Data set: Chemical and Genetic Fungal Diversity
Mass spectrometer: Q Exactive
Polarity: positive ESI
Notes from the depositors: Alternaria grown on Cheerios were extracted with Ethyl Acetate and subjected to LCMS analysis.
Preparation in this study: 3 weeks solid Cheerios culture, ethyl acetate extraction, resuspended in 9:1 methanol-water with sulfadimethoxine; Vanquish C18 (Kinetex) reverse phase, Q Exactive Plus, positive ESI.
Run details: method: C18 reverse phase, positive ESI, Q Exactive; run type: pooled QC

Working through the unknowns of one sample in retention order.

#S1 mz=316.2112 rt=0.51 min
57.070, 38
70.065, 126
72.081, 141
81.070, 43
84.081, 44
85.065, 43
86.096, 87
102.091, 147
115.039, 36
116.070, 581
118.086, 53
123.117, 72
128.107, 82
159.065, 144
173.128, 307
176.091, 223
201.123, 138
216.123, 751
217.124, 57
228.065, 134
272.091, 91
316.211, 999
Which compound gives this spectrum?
Tentatively COC(=O)CCC(=O)OCCN1C(C)(C)CC(O)CC1(C)C (C16H29NO5, [M+H]+). Estimated probability 0.58.
Peak assignments: 316.211 C16H30NO5+ (precursor); 216.123 C10H18NO4+ (loss of C6H12O); 176.091 C7H14NO4+ (loss of C9H16O); 159.065 C7H11O4+ (loss of C9H19NO); 128.107 C7H14NO+ (loss of C9H16O4); 123.117 C9H15+ (loss of C7H15NO5); 118.086 C5H12NO2+ (loss of C11H18O3); 116.070 C5H10NO2+; 115.039 C5H7O3+; 102.091 C5H12NO+; 86.096 C5H12N+; 85.065 C5H9O+; 84.081 C5H10N+; 81.070 C6H9+; 72.081 C4H10N+; 70.065 C4H8N+; 57.070 C4H9+
Structure candidates for C16H29NO5 [M+H]+, most likely first: COC(=O)CCC(=O)OCCN1C(C)(C)CC(O)CC1(C)C: 58%; C=C(CC(=O)OC)OOCCN1C(C)(C)CC(O)CC1(C)C: 7%; COC(=O)CCC(=O)OCCN1C(C)(C)CCC(O)C1(C)C: 3%; not listed: 32%

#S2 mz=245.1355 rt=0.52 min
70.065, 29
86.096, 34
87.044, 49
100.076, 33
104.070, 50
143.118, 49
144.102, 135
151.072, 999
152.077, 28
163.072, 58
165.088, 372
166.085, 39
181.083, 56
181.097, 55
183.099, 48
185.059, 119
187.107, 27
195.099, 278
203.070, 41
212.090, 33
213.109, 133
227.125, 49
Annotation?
Ion formula probably C8H17N6O3+. A better scan would help confirm this. Estimated probability 0.62.
Peak assignments: 227.125 C8H15N6O2+ (loss of H2O); 213.109 C7H13N6O2+ (loss of CH4O); 195.099 C7H11N6O+ (loss of CH6O2); 183.099 C6H11N6O+ (loss of C2H6O2); 181.083 C6H9N6O+ (loss of C2H8O2); 165.088 C6H9N6+ (loss of C2H8O3); 163.072 C6H7N6+ (loss of C2H10O3); 104.070 C4H10NO2+ (loss of C4H7N5O); 87.044 C4H7O2+ (loss of C4H10N6O)
Structure candidates for C8H16N6O3 [M+H]+, most likely first: COCNc1nc(NCO)nc(NCOC)n1: 21%; COCN(COC)c1nc(N)nc(NCO)n1: 10%; not listed: 69%

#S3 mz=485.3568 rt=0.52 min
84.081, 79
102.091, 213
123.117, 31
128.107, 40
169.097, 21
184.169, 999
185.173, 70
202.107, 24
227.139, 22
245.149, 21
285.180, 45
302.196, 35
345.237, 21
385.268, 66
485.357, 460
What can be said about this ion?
Ion formula probably C26H49N2O6+. Estimated probability 0.50.
Peak assignments: 485.357 C26H49N2O6+ (precursor); 385.268 C20H37N2O5+ (loss of C6H12O); 285.180 C14H25N2O4+; 184.169 C11H22NO+; 128.107 C7H14NO+; 102.091 C5H12NO+; 84.081 C5H10N+
Structure candidates for C26H48N2O6 [M+H]+, most likely first: CC1(C)CC(O)CC(C)(C)N1CCOC(=O)CCC(=O)OCCN1C(C)(C)CC(O)CC1(C)C (in silico): 16%; not listed: 84%

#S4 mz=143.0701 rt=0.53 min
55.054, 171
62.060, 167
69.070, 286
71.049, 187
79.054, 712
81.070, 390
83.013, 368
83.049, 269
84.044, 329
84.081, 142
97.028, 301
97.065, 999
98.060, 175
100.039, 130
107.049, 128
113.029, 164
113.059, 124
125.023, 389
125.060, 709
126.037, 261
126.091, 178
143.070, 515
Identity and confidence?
Losses from the precursor: H2O to 125.060, CH2O2 to 97.065, C2H6O to 97.028, CH2O2 + H2O to 79.054. Fragments with one fitting formula: 125.060 C7H9O2+, 113.059 C6H9O2+, 100.039 C4H6NO2+, 98.060 C5H8NO+, 97.065 C6H9O+, 97.028 C5H5O2+, 84.044 C4H6NO+, 83.049 C5H7O+, 83.013 C4H3O2+, 81.070 C6H9+, 79.054 C6H7+, 71.049 C4H7O+, 69.070 C5H9+, 62.060 C2H8NO+, 55.054 C4H7+. No confident formula. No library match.

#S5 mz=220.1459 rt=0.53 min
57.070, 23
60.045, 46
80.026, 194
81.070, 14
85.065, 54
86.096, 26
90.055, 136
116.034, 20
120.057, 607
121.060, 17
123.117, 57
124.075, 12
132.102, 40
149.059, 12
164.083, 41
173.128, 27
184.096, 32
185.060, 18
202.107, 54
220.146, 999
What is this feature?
C11H23ClNO+; most likely C11H22ClNO as [M+H]+. No structure assigned. Estimated probability 0.78.
Peak assignments: 220.146 C11H23ClNO+ (precursor); 164.083 C7H15ClNO+ (loss of C4H8); 123.117 C9H15+ (loss of C2H8ClNO); 120.057 C5H11ClN+ (loss of C6H12O); 86.096 C5H12N+ (loss of C6H11ClO); 85.065 C5H9O+ (loss of C6H14ClN); 80.026 C2H7ClN+ (loss of C9H16O); 60.045 C2H6NO+ (loss of C9H17Cl)
Structure candidates for C11H22ClNO [M+H]+, most likely first: CC1(C)CC(O)CC(C)(C)N1CCCl (in silico): 18%; not listed: 82%

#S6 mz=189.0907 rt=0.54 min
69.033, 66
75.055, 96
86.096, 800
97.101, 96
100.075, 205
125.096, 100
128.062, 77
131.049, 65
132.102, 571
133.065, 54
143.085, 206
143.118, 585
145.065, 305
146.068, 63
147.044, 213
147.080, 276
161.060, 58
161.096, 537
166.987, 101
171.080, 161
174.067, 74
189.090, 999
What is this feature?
Losses from the precursor: CO to 161.096, C2H2O to 147.080, C3H6 to 147.044, CH2O2 to 143.085. Fragments with one fitting formula: 143.085 C11H11+, 125.096 C8H13O+, 86.096 C5H12N+, 69.033 C4H5O+. No confident formula. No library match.

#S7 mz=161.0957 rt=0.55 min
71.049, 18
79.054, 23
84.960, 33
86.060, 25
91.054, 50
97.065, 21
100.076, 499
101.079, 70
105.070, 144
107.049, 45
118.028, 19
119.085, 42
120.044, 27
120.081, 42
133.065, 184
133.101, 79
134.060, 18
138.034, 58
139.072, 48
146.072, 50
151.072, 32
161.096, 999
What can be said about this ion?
Composition C11H13O+; not identified further.

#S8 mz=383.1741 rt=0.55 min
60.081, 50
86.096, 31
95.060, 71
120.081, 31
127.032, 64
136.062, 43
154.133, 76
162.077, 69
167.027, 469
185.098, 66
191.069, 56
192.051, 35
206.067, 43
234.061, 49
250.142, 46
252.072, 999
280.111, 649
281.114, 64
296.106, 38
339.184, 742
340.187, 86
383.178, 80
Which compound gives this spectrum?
Losses from the precursor: CO2 to 339.184. Fragments with one fitting formula: 162.077 C7H8N5+, 154.133 C8H16N3+, 95.060 C5H7N2+. No confident formula. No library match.

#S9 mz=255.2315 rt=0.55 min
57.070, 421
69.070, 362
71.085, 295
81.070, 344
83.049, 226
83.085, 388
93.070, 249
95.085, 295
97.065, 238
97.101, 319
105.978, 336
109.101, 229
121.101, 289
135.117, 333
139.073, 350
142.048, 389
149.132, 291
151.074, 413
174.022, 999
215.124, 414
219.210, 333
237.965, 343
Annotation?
Composition C16H31O2+; not identified further. Estimated probability 1.00.
Peak assignments: 219.210 C16H27+ (loss of 2 H2O); 135.117 C10H15+ (loss of C6H16O2); 121.101 C9H13+ (loss of C7H18O2); 109.101 C8H13+ (loss of C8H18O2); 97.101 C7H13+ (loss of C9H18O2); 97.065 C6H9O+ (loss of C10H22O); 95.085 C7H11+ (loss of C9H20O2); 93.070 C7H9+ (loss of C9H22O2); 83.085 C6H11+ (loss of C10H20O2); 83.049 C5H7O+ (loss of C11H24O); 81.070 C6H9+ (loss of C10H22O2); 71.085 C5H11+ (loss of C11H20O2); 69.070 C5H9+ (loss of C11H22O2); 57.070 C4H9+ (loss of C12H22O2)

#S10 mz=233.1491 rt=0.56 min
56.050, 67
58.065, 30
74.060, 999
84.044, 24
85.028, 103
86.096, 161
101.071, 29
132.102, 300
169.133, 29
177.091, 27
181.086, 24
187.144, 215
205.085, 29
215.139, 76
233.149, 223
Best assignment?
C10H21N2O4+; most likely C10H20N2O4 as [M+H]+. No structure assigned. Estimated probability 0.98.
Peak assignments: 233.149 C10H21N2O4+ (precursor); 215.139 C10H19N2O3+ (loss of H2O); 187.144 C9H19N2O2+ (loss of CH2O2); 132.102 C6H14NO2+ (loss of C4H7NO2); 86.096 C5H12N+ (loss of C5H9NO4); 85.028 C4H5O2+ (loss of C6H16N2O2); 74.060 C3H8NO+ (loss of C7H13NO3); 56.050 C3H6N+ (loss of C7H15NO4)
Structure candidates for C10H20N2O4 [M+H]+, most likely first: Threonylleucine, CC(C)CC(NC(=O)C(N)C(C)O)C(=O)O: 30%; Thr-Ile, CCC(C)C(NC(=O)C(N)C(C)O)C(=O)O: 10%; not listed: 60%

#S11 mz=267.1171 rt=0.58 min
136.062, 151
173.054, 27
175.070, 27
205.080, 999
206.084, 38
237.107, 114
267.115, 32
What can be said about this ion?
C8H16N6NaO3+; most likely C8H16N6O3 as [M+Na]+. No structure assigned. Estimated probability 0.79.
Peak assignments: 267.115 C8H16N6NaO3+ (precursor); 237.107 C7H14N6NaO2+ (loss of CH2O); 205.080 C6H10N6NaO+ (loss of C2H6O2); 136.062 C5H6N5+ (loss of C3H10NNaO3)
Structure candidates for C8H16N6O3 [M+Na]+, most likely first: COCN(COC)c1nc(N)nc(NCO)n1: 47%; COCNc1nc(NCO)nc(NCOC)n1: 10%; COCNc1nc(N)nc(N(CO)COC)n1: 5%; not listed: 38%

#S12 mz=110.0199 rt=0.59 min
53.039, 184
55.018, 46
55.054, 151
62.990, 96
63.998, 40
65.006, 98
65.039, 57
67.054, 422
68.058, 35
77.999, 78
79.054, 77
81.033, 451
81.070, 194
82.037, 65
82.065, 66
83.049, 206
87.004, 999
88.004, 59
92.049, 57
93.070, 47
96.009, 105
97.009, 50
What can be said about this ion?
Fragments with one fitting formula: 65.039 C5H5+. No confident formula. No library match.

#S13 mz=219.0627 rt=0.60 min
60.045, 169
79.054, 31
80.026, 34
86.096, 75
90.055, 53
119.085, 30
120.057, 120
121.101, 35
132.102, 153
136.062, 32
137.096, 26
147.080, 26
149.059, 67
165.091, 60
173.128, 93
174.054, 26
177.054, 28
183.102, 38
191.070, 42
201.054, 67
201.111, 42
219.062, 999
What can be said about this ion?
Fragments with one fitting formula: 136.062 C5H6N5+, 119.085 C9H11+, 90.055 C3H8NO2+, 86.096 C5H12N+, 79.054 C6H7+, 60.045 C2H6NO+. No confident formula. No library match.

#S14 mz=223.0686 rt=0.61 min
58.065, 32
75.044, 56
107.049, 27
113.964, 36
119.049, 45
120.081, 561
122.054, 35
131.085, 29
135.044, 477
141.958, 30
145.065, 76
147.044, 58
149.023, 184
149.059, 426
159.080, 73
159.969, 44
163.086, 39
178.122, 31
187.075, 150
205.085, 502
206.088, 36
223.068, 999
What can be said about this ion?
Composition C8H12N2NaO4+; not identified further. This ion alone may not settle the call.

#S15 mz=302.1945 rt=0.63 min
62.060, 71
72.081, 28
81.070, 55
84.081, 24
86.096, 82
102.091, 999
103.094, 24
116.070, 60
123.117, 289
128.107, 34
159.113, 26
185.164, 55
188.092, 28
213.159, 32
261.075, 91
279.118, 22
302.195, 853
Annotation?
Tentatively CC1(C)CC(OC(=O)CCC(=O)O)CC(C)(C)N1CCO (C15H27NO5, [M+H]+). Estimated probability 0.52.
Peak assignments: 302.195 C15H28NO5+ (precursor); 123.117 C9H15+ (loss of C6H13NO5); 116.070 C5H10NO2+ (loss of C10H18O3); 102.091 C5H12NO+; 86.096 C5H12N+; 81.070 C6H9+; 62.060 C2H8NO+
Structure candidates for C15H27NO5 [M+H]+, most likely first: CC1(C)CC(OC(=O)CCC(=O)O)CC(C)(C)N1CCO: 52%; CC1(C)CC(O)CC(C)(C)N1CCOC(=O)CCC(=O)O: 7%; CCON1C(C)(C)CC(OC(=O)CCC(=O)O)CC1(C)C: 3%; not listed: 38%
